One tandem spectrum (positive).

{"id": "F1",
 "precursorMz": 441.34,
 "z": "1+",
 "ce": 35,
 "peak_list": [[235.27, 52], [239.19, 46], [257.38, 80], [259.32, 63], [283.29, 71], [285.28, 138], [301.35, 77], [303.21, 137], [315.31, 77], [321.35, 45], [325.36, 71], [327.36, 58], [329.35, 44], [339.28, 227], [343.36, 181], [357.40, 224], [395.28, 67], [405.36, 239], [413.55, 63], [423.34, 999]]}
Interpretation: Ion formula probably C29H45O3+. The call may need more than this one scan. Retention time: 50.3 min.

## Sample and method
Listed for the study as a whole: Medicago truncatula, blank sample
Instrument: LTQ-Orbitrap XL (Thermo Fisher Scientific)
This injection: organism: Medicago truncatula; treatment: 34S-labeled; cultivar: Jemalong A17; tissue: shoot
Study: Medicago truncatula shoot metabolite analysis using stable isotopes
